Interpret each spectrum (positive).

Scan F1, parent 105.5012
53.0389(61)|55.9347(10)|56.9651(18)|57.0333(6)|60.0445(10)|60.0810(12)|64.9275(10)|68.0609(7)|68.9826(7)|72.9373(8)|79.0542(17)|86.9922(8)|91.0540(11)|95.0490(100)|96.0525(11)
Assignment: Unknown. Retention time: 2.2 min.

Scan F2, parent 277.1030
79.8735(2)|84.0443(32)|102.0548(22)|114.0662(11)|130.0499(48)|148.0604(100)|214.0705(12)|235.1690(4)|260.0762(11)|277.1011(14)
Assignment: [M+H]+ of C10H16N2O7, probably .gamma.-Glutamyl-L-glutamic Acid, NC(CCC(=O)NC(CCC(=O)O)C(=O)O)C(=O)O. Likely class: Carboxylic acids and derivatives. (p = 0.81). Retention time: 2.4 min.
Peak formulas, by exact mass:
m/z 277.1011 C10H17N2O7+ (precursor)
m/z 260.0762 C10H14NO7+ loss of NH3
m/z 214.0705 C9H12NO5+ loss of CH5NO2
m/z 148.0604 C5H10NO4+
m/z 130.0499 C5H8NO3+
m/z 102.0548 C4H8NO2+
m/z 84.0443 C4H6NO+
Structure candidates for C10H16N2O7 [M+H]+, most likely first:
.gamma.-Glutamyl-L-glutamic Acid, NC(CCC(=O)NC(CCC(=O)O)C(=O)O)C(=O)O (81%)
Glu-glu, NC(CCC(=O)O)C(=O)NC(CCC(=O)O)C(=O)O (5%)
none of these (14%)

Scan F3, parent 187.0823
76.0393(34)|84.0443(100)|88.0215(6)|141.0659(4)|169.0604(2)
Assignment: Best ion formula, uncertain: C6H11N4O3+. (p = 0.73). Retention time: 2.7 min.
Peak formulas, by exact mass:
m/z 84.0443 C4H6NO+
m/z 76.0393 C2H6NO2+
Structure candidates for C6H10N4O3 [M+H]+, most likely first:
2-(4-azidobutanoylamino)acetic acid, [N-]=[N+]=NCCCC(=O)NCC(=O)O (14%)
2-amino-6-azido-5-oxohexanoic acid, [N-]=[N+]=NCC(=O)CCC(N)C(=O)O (5%)
none of these (81%)

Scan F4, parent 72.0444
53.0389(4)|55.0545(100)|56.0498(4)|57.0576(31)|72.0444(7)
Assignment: Best ion formula, uncertain: C3H6NO+. May be an in-source fragment. Some main peaks are unassigned, so the spectrum may be mixed. Retention time: 2.9 min.

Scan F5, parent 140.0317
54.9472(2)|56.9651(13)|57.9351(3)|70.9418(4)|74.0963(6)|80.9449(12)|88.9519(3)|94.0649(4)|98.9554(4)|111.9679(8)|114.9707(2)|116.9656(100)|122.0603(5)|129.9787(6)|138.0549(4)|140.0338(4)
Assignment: Best ion formula, uncertain: C4H7NNaO3+. This ion alone may not settle the call. Some main peaks are unassigned, so the spectrum may be mixed. Retention time: 2.9 min.

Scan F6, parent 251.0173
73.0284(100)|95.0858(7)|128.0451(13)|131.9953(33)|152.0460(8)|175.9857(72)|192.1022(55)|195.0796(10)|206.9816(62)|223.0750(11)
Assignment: Mass differences fit C2H5NO2 to 175.9857. Small ions: 73.0284 C3H5O2+. Retention time: 2.9 min.

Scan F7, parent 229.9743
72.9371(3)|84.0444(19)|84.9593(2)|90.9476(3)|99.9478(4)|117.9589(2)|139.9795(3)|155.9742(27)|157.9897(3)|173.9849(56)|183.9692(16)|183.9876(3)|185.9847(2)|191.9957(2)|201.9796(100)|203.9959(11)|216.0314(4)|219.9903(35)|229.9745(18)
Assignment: Reads as inorganic or metal-containing ion. (p = 0.80). Retention time: 2.9 min.

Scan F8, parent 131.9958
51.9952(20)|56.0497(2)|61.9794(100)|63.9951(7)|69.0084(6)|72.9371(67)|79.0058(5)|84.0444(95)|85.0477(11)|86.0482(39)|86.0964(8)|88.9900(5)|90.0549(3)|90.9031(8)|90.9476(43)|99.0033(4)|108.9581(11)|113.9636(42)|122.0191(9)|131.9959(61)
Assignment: Best ion formula, uncertain: C3H3ClN3O+. May be an in-source fragment. Some main peaks are unassigned, so the spectrum may be mixed. Retention time: 2.9 min.

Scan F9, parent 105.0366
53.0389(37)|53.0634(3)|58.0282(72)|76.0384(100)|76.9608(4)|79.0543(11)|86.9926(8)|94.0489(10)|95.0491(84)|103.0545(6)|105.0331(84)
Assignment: Not annotated. Retention time: 3.7 min.

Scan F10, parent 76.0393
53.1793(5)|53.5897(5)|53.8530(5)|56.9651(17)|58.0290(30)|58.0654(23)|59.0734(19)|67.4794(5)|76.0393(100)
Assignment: C2H6NO2+; most likely C2H5NO2 as [M+H]+. No structure assigned. Retention time: 3.9 min.

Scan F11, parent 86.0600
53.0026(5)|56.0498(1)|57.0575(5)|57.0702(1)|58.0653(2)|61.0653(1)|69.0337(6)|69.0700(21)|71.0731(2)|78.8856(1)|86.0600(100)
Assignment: C4H8NO+; most likely C4H7NO as [M+H]+. No structure assigned. Retention time: 4.5 min.

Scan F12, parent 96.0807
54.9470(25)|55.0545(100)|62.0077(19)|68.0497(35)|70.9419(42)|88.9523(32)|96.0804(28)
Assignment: Best ion formula, uncertain: C6H10N+. (p = 0.56). Retention time: 6.8 min.
Peak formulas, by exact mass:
m/z 96.0804 C6H10N+ (precursor)
m/z 68.0497 C4H6N+ loss of C2H4
m/z 55.0545 C4H7+ loss of C2H3N

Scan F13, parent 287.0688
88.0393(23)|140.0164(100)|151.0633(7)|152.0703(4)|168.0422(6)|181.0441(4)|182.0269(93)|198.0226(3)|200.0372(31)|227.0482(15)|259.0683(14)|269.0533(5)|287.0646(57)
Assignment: Mass differences fit C2H4O2 to 227.0482. Formula candidates: C11H15N2O5S+ (score 0.60, explains 81%). The first would be C11H14N2O5S as [M+H]+. Under C11H15N2O5S+: fragments: 227.0482 C9H11N2O3S+, 200.0372 C8H10NO3S+, 182.0269 C8H8NO2S+, 140.0164 C6H6NOS+, 88.0393 C3H6NO2+. Retention time: 6.9 min.

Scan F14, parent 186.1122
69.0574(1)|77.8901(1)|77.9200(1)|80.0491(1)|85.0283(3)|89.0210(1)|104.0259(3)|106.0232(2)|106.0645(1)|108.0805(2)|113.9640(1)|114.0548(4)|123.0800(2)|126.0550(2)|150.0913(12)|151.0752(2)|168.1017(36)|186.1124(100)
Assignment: Likely Ecgonine, CN1C2CCC1C(C(=O)O)C(O)C2 or a close isomer (C9H15NO3, [M+H]+). Likely class: Tropane alkaloids. (p = 0.71). Retention time: 7.1 min.
Peak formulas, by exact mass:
m/z 186.1124 C9H16NO3+ (precursor)
m/z 168.1017 C9H14NO2+ loss of H2O
m/z 151.0752 C9H11O2+ loss of H2O + NH3
m/z 150.0913 C9H12NO+ loss of 2 H2O
m/z 126.0550 C6H8NO2+ loss of C3H8O
m/z 123.0800 C8H11O+ loss of CH5NO2
m/z 114.0548 C5H8NO2+ loss of C4H8O
m/z 108.0805 C7H10N+ loss of C2H6O3
m/z 85.0283 C4H5O2+
Structure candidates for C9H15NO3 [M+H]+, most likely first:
Ecgonine, CN1C2CCC1C(C(=O)O)C(O)C2 (39%)
none of these (61%)

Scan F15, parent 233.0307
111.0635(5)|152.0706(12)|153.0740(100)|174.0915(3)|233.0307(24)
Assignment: The ion is C8H10NO5S+. What was isolated is the M+1 isotope of that ion. Retention time: 7.4 min.

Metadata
Sample origin: Homo sapiens
Method: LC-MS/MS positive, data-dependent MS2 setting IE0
Material: serum
Dataset: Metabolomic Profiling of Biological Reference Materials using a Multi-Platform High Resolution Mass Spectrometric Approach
Keywords: Metabolomics, Biofluid
MassIVE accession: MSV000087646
